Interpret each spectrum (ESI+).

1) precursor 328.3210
peaks = {95.0847: (4, "C7H11+"), 107.0898: 5, 310.3113: (100, "C20H40NO+ loss of H2O"), 311.3126: 21, 328.3206: (72, "precursor")}
What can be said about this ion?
Composition C20H42NO2+; not identified further. Eluted at 7.0 min.

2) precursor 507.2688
peaks = {109.1013: (6, "C8H13+"), 176.9922: (6, "C3H7NaO5P+"), 195.0034: (14, "C3H9NaO6P+"), 236.9784: 6, 313.2768: 9, 314.2769: 5, 489.2549: 4, 507.2685: (100, "precursor")}
What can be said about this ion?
Probably LPG 16:0, C22H45O9P, as [M+Na]+. Eluted at 7.0 min.

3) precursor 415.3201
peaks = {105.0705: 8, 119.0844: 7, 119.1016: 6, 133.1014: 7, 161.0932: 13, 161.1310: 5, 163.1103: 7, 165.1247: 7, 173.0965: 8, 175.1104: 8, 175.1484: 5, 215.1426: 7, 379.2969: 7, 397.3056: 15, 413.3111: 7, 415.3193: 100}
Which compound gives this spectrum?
Tentative composition C27H43O3+. Eluted at 7.0 min.

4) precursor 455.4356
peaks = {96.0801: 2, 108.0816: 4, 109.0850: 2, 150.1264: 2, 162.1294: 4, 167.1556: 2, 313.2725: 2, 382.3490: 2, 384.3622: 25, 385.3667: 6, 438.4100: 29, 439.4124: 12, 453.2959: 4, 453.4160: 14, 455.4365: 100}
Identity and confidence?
Losses from the precursor: NH3 to 438.4100. By mass alone: 108.0816 C7H10N+, 96.0801 C6H10N+. Eluted at 7.2 min.

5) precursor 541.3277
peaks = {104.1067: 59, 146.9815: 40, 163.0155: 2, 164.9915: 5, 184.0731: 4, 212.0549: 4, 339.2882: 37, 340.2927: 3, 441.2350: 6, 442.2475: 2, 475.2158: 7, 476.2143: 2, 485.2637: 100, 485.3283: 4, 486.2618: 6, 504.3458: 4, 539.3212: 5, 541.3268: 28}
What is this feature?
Losses from the precursor: C4H8 to 485.2637. By mass alone: 104.1067 C5H14NO+. Commonly read as 104.1067 (choline), though other structures fit. Eluted at 7.2 min.

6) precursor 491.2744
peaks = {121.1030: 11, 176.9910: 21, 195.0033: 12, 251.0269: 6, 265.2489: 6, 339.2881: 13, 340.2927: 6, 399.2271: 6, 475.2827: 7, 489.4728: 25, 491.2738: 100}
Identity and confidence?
Composition C22H45NaO8P+; not identified further. This ion alone may not settle the call. Eluted at 7.4 min.

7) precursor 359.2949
peaks = {95.0860: (9, "C7H11+"), 105.0715: 5, 107.0858: (17, "C8H11+"), 109.1019: (22, "C8H13+"), 119.0865: (5, "C9H11+"), 121.1010: (12, "C9H13+"), 123.1155: 8, 133.1016: (6, "C10H13+"), 135.1169: (20, "C10H15+"), 136.1205: 4, 147.1166: (6, "C11H15+"), 149.1329: (16, "C11H17+"), 151.1105: 8, 153.0903: (5, "C9H13O2+"), 161.1327: (7, "C12H17+ loss of C12H22O2"), 163.1478: (16, "C12H19+ loss of C12H20O2"), 173.1335: (5, "C13H17+ loss of C11H22O2"), 177.1299: 5, 177.1640: (10, "C13H21+ loss of C11H18O2"), 181.1225: (7, "C11H17O2+ loss of C13H22"), 187.1461: 5, 189.1638: (6, "C14H21+ loss of C10H18O2"), 191.1774: 6, 195.1377: (15, "C12H19O2+ loss of C12H20"), 203.1797: (5, "C15H23+ loss of C9H16O2"), 205.1600: (5, "C14H21O+ loss of C10H18O"), 205.1937: (7, "C15H25+ loss of C9H14O2"), 209.1514: 10, 217.1928: 7, 219.1741: (4, "C15H23O+ loss of C9H16O"), 231.2117: (5, "C17H27+ loss of C7H12O2"), 249.1861: (8, "C16H25O2+ loss of C8H14"), 263.1985: 7, 323.2738: (15, "C24H35+ loss of 2 H2O"), 341.2853: (13, "C24H37O+ loss of H2O"), 359.2950: (100, "precursor")}
Identity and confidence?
[M+H-H2O]+ of C24H40O3; a weak lead is Lithocholic acid, CC(CCC(=O)O)C1CCC2C3CCC4CC(O)CCC4(C)C3CCC12C or something close to it. Likely class: Steroids and steroid derivatives. Eluted at 7.5 min.
Structure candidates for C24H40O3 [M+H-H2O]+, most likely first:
  Lithocholic acid, CC(CCC(=O)O)C1CCC2C3CCC4CC(O)CCC4(C)C3CCC12C, p=0.47
  CC(CCC(=O)O)C1CCC2C3CCC4CCCC(O)C4(C)C3CCC12C, p=0.04
  CC(CCC1CCC2C3CCC4CC(O)CCC4(C)C3CCC12C)C(=O)O, p=0.03
  something else, p=0.46

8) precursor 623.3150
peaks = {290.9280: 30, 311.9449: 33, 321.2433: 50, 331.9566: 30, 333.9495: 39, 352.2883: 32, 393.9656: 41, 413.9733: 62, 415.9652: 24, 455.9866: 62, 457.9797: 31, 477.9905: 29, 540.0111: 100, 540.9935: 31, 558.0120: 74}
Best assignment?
Composition C27H53NaO12P+; not identified further. This scan alone may not settle the call. Eluted at 7.5 min.

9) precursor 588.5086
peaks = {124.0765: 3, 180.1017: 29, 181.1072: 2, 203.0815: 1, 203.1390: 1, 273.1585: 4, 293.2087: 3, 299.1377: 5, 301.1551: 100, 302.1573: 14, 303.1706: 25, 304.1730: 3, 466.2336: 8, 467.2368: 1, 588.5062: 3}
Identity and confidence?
Tentative formulas, best first: C36H66N3O3+, score 0.09. Eluted at 7.6 min.

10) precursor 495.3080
peaks = {98.9839: (46, "H4O4P+"), 137.1335: (6, "C10H17+"), 155.0103: (100, "C3H8O5P+"), 156.0109: 8, 157.0133: 4, 163.1483: (4, "C12H19+"), 173.0211: (51, "C3H10O6P+"), 177.1104: 11, 184.0710: 5, 211.1339: (4, "C12H19O3+"), 229.0473: (55, "C6H14O7P+"), 230.0511: 5, 247.0579: (17, "C6H16O8P+"), 247.2194: 6, 249.2559: (5, "C18H33+"), 287.2679: 9, 306.2854: 5, 323.2844: 5, 421.2619: 6, 455.3094: 5, 495.3036: (13, "precursor")}
Best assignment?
Probably LPG O-18:2, C24H47O8P, as [M+H]+. Eluted at 7.6 min.

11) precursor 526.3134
peaks = {95.0839: 3, 98.9832: (10, "H4O4P+"), 106.0513: 10, 123.1170: 2, 155.0110: (15, "C3H8O5P+"), 173.0210: (11, "C3H10O6P+"), 228.2124: 2, 242.0430: 3, 260.0550: 6, 267.2670: 4, 280.3080: 4, 308.2929: 2, 341.3046: (100, "C21H41O3+ loss of C3H8NO6P"), 342.3076: 25, 343.3131: 6, 354.2998: (20, "C21H40NO3+ loss of C3H9O6P"), 355.3065: 2, 356.3052: 5, 421.2698: (42, "C21H42O6P+ loss of C3H7NO3"), 422.2727: 12, 423.2663: 2, 508.3045: (18, "C24H47NO8P+ loss of H2O"), 509.3056: 5, 524.2808: 2, 524.3590: 3, 524.4165: 5, 526.3109: (18, "precursor")}
What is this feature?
Probably LPS 18:0, C24H48NO9P, as [M+H]+. Eluted at 7.7 min.

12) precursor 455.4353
peaks = {108.0855: 4, 384.3625: (19, "C27H46N+ loss of C4H9N"), 435.3110: 5, 436.3881: 5, 437.3499: 5, 437.4047: 4, 438.4109: (15, "C31H52N+ loss of NH3"), 439.4017: (5, "C30H51N2+ loss of CH4"), 455.4347: (100, "precursor")}
Best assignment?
Tentative composition C31H55N2+. This scan alone may not settle the call. Eluted at 7.7 min.

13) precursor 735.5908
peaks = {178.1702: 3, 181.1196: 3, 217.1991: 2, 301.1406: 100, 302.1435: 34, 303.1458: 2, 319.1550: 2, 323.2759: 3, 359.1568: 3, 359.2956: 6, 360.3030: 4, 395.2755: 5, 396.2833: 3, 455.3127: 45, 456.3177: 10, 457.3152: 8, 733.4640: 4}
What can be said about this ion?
Tentative composition C48H79O5+. This scan alone may not settle the call. Eluted at 7.8 min.

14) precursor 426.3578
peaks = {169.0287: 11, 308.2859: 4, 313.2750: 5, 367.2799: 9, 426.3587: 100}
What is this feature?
Tentative composition C25H48NO4+. Eluted at 7.8 min.

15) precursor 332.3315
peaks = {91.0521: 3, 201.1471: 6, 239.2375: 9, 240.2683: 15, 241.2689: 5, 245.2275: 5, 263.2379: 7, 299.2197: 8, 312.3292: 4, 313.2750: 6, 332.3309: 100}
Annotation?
[M]+ of C23H42N; a weak lead is Benzyl-dimethyl-tetradecylammonium, CCCCCCCCCCCCCC[N+](C)(C)Cc1ccccc1 or something close to it. Eluted at 7.8 min.

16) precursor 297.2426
peaks = {95.0846: (7, "C7H11+"), 107.0858: (7, "C8H11+ loss of C10H22O3"), 109.1020: (12, "C8H13+ loss of C10H20O3"), 119.0837: 11, 123.1186: 5, 135.1143: 9, 137.1320: (10, "C10H17+ loss of C8H16O3"), 139.1112: (19, "C9H15O+ loss of C9H18O2"), 147.1152: 13, 149.0972: (5, "C10H13O+ loss of C8H20O2"), 149.1306: 7, 151.1501: 5, 153.1248: 5, 163.1109: (7, "C11H15O+ loss of C7H18O2"), 163.1519: 7, 165.1267: (9, "C11H17O+ loss of C7H16O2"), 167.1083: 8, 167.1440: (16, "C11H19O+ loss of C7H14O2"), 169.1199: 7, 173.1303: 6, 181.1572: 16, 186.1109: 5, 189.1095: 9, 195.1415: 11, 201.1595: 8, 223.1645: 6, 238.1949: 9, 243.2090: (16, "C18H27+ loss of 3 H2O"), 244.2151: 7, 251.2350: 24, 252.2458: 6, 261.2210: (27, "C18H29O+ loss of 2 H2O"), 279.2326: (100, "C18H31O2+ loss of H2O"), 280.2356: 24, 297.2411: (9, "precursor")}
What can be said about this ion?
Composition C18H33O3+; not identified further. This scan alone may not settle the call. Eluted at 7.9 min.

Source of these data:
Species: Homo sapiens
Acquired on: maXis
Study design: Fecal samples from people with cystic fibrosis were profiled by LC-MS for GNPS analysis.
This injection: clinical group: cystic fibrosis; material: feces
Project: CF Fecal study
Keywords: cystic fibrosis, fecal
MassIVE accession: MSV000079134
